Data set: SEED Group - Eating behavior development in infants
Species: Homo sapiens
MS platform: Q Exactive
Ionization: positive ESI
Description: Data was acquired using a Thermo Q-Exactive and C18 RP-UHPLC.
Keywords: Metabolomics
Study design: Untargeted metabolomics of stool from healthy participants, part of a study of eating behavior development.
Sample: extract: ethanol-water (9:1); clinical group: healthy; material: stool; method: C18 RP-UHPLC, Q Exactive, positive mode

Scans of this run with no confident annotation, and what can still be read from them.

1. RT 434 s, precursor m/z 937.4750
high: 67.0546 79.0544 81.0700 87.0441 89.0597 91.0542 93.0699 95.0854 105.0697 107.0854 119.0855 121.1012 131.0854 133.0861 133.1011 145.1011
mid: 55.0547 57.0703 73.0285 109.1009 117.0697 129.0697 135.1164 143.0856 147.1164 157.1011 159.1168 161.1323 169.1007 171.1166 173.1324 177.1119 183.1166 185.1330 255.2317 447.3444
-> Fragments with one fitting formula: 173.1324 C13H17+, 171.1166 C13H15+, 169.1007 C13H13+, 161.1323 C12H17+, 159.1168 C12H15+, 157.1011 C12H13+, 147.1164 C11H15+, 145.1011 C11H13+, 143.0856 C11H11+, 135.1164 C10H15+, 133.1011 C10H13+, 133.0861 C6H13O3+, 131.0854 C10H11+, 129.0697 C10H9+, 119.0855 C9H11+, 117.0697 C9H9+, 109.1009 C8H13+, 107.0854 C8H11+, 105.0697 C8H9+, 95.0854 C7H11+, 93.0699 C7H9+, 91.0542 C7H7+, 89.0597 C4H9O2+, 87.0441 C4H7O2+, 81.0700 C6H9+, 79.0544 C6H7+, 73.0285 C3H5O2+, 67.0546 C5H7+, 57.0703 C4H9+, 55.0547 C4H7+. Often a marker: 133.0861 (polyethylene glycol unit), 91.0542 (benzyl or tropylium), 89.0597 (polyethylene glycol unit); isomers are possible.

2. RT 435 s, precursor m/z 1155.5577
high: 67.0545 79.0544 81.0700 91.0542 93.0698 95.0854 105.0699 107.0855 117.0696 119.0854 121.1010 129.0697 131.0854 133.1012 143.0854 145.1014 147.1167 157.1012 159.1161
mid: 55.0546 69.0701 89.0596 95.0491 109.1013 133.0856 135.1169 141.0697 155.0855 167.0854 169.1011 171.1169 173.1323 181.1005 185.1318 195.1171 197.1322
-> Fragments with one fitting formula: 173.1323 C13H17+, 171.1169 C13H15+, 169.1011 C13H13+, 159.1161 C12H15+, 157.1012 C12H13+, 155.0855 C12H11+, 147.1167 C11H15+, 145.1014 C11H13+, 143.0854 C11H11+, 141.0697 C11H9+, 135.1169 C10H15+, 133.1012 C10H13+, 131.0854 C10H11+, 129.0697 C10H9+, 119.0854 C9H11+, 117.0696 C9H9+, 109.1013 C8H13+, 107.0855 C8H11+, 105.0699 C8H9+, 95.0854 C7H11+, 95.0491 C6H7O+, 93.0698 C7H9+, 91.0542 C7H7+, 89.0596 C4H9O2+, 81.0700 C6H9+, 79.0544 C6H7+, 69.0701 C5H9+, 67.0545 C5H7+, 55.0546 C4H7+. Often a marker: 91.0542 (benzyl or tropylium), 89.0596 (polyethylene glycol unit); isomers are possible.

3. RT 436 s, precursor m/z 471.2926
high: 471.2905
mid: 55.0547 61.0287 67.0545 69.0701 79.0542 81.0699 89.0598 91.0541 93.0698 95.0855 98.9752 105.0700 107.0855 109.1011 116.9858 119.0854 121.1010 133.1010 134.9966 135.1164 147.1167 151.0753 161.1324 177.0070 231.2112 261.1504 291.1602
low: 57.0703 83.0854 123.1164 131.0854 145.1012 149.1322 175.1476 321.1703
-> Fragments with one fitting formula: 161.1324 C12H17+, 149.1322 C11H17+, 147.1167 C11H15+, 145.1012 C11H13+, 135.1164 C10H15+, 133.1010 C10H13+, 131.0854 C10H11+, 123.1164 C9H15+, 119.0854 C9H11+, 109.1011 C8H13+, 107.0855 C8H11+, 105.0700 C8H9+, 95.0855 C7H11+, 93.0698 C7H9+, 91.0541 C7H7+, 89.0598 C4H9O2+, 83.0854 C6H11+, 81.0699 C6H9+, 79.0542 C6H7+, 69.0701 C5H9+, 67.0545 C5H7+, 61.0287 C2H5O2+, 57.0703 C4H9+, 55.0547 C4H7+. Often a marker: 91.0541 (benzyl or tropylium), 89.0598 (polyethylene glycol unit); isomers are possible.
